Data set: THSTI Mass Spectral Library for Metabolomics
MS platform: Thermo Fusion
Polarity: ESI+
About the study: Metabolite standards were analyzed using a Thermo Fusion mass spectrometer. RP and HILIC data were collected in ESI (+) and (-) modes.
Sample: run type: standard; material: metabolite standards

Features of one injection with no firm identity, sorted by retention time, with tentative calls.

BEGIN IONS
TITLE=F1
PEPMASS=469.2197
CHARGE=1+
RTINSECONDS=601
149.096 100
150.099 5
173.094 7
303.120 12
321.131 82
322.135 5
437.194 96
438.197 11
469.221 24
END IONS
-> Neutral losses: CH4O to 437.194. Fragments with one fitting formula: 149.096 C10H13O+.

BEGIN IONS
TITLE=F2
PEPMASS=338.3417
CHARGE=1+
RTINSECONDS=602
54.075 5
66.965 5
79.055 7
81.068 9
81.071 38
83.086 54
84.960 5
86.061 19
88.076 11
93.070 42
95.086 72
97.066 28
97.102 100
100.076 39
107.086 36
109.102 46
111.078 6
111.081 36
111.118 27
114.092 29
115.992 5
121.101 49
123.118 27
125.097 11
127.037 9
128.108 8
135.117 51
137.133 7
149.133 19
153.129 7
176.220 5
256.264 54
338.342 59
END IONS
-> Likely formula C22H43NO ([M+H]+, ion C22H44NO+). Likely class: Fatty Acyls. Estimated probability 0.91.

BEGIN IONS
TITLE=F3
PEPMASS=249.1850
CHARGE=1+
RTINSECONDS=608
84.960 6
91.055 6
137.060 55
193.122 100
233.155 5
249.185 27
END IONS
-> Likely 3',5'-Bis(tert-butyl)-4'-hydroxyacetophenone, CC(=O)c1cc(C(C)(C)C)c(O)c(C(C)(C)C)c1 (C16H24O2, [M+H]+). Estimated probability 0.84.
Ranked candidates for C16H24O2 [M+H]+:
3',5'-Bis(tert-butyl)-4'-hydroxyacetophenone, CC(=O)c1cc(C(C)(C)C)c(O)c(C(C)(C)C)c1 (84%)
1-(3,5-dibutyl-4-hydroxyphenyl)ethanone, CCCCc1cc(C(C)=O)cc(CCCC)c1O (4%)
something else (12%)

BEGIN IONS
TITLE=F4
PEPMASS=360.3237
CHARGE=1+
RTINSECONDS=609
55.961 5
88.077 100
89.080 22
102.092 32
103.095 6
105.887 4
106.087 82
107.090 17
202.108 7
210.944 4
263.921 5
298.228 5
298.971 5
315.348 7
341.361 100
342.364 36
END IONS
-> Composition C22H43NNaO+; not identified further. This ion alone may not settle the call.

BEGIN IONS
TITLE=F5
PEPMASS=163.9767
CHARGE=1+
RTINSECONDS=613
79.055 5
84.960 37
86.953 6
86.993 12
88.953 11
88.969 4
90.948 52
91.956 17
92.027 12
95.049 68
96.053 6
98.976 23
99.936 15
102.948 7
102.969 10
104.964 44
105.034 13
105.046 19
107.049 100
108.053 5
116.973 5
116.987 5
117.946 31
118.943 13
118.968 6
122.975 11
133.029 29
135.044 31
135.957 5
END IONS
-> Likely inorganic or metal-containing ion. Estimated probability 0.80.

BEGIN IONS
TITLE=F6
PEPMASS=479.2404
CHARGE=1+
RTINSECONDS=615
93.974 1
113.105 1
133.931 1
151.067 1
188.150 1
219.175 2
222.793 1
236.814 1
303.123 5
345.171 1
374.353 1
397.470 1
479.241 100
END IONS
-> Tentative composition C27H36NaO6+. This scan alone may not settle the call. Estimated probability 0.75.

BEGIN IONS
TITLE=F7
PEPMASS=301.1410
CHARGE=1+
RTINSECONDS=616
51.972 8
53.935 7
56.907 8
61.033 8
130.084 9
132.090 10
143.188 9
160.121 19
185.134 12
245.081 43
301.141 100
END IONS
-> Tentative composition C16H22NaO4+. This scan alone may not settle the call.

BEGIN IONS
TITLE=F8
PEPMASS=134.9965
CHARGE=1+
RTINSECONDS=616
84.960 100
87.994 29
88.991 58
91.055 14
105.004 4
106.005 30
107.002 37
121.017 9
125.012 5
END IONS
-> Likely calcium adduct ion: CaC2H7O4+. Estimated probability 0.92.
